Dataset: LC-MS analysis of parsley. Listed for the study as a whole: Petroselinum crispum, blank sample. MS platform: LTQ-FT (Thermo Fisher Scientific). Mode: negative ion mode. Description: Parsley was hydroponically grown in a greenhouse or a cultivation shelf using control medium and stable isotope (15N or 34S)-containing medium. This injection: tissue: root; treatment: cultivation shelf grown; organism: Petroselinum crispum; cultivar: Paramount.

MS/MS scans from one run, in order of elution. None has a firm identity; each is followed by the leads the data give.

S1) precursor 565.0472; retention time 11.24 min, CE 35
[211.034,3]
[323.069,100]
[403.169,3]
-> Ion formula probably C15H23N2O17P2-.
Structure candidates for C15H24N2O17P2 [M-H]-, most likely first: Uridine diphosphate glucose, O=c1nc(O)ccn1C1OC(COP(=O)(O)OP(=O)(O)OC2OC(CO)C(O)C(O)C2O)C(O)C1O, p=0.13; O=c1ccn(C2OC(COP(=O)(O)OP(=O)(O)OC3OC(C(O)CO)C(O)C3O)C(O)C2O)c(=O)[nH]1, p=0.03; none of these, p=0.84

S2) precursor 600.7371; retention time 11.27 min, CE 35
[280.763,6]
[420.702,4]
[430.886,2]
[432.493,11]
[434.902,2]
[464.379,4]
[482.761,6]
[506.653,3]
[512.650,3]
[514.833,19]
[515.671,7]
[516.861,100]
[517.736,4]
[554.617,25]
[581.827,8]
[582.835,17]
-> Reads as inorganic or metal-containing ion.

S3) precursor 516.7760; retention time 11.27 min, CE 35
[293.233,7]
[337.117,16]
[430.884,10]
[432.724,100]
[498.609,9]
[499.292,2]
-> Reads as inorganic or metal-containing ion. The spectrum may be mixed.

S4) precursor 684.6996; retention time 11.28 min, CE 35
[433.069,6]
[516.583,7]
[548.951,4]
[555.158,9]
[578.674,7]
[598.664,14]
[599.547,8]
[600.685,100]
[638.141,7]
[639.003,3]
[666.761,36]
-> Reads as inorganic or metal-containing ion.

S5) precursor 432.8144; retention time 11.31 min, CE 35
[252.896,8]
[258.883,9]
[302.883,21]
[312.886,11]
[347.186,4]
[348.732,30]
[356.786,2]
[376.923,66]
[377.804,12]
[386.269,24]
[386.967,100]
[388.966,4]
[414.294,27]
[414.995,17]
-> Reads as inorganic or metal-containing ion.

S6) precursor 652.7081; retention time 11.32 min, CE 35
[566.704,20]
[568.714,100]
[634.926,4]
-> Reads as inorganic or metal-containing ion.

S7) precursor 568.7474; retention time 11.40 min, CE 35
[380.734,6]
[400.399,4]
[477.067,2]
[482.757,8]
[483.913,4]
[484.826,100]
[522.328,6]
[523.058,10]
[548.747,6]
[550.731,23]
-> Reads as inorganic or metal-containing ion.

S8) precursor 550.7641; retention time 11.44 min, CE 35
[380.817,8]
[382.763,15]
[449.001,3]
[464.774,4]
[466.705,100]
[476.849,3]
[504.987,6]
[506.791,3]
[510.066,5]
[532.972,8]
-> Reads as inorganic or metal-containing ion.

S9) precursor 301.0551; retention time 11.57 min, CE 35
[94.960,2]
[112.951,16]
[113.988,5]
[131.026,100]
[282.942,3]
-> Ranked ion formulas (unconfirmed): C16H11ClFN2O-, score 0.64. If right, neutral C16H12ClFN2O, [M-H]-. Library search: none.

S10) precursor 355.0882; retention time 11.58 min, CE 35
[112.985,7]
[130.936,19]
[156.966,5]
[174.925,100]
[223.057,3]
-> The ion is C12H19O12-. This scan alone may not settle the call. Much of the strong signal is not assigned to this ion.

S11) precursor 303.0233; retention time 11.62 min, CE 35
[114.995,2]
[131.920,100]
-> Reads as inorganic or metal-containing ion.

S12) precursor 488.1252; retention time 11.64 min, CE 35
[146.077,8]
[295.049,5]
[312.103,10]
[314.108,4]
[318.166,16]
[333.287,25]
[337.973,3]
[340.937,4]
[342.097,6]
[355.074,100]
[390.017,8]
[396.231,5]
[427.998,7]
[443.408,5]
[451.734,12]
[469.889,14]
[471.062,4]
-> Ranked ion formulas (unconfirmed): C24H21F3N3O3S-, score 0.48. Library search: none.

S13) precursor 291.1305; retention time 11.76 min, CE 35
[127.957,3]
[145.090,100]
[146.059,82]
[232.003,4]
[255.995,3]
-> Ranked ion formulas (unconfirmed): C10H19N4O6-, score 0.79. If right, neutral C10H20N4O6, [M-H]-. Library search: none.

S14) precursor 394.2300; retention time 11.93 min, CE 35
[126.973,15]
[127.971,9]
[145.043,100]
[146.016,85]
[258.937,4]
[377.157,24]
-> Ranked ion formulas (unconfirmed): C17H37N3O3PS-, score 0.23. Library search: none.

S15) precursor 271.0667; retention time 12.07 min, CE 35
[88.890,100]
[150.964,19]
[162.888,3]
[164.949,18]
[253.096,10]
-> The ion is C8H15O10-. Another ion of the same compound would help confirm this. Much of the strong signal is not assigned to this ion.

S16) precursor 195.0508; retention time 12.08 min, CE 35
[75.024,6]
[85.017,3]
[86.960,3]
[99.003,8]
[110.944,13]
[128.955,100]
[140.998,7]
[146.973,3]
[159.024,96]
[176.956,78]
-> Ion formula probably C6H11O7-. This scan alone may not settle the call. Much of the strong signal is not assigned to this ion. The spectrum may be mixed.
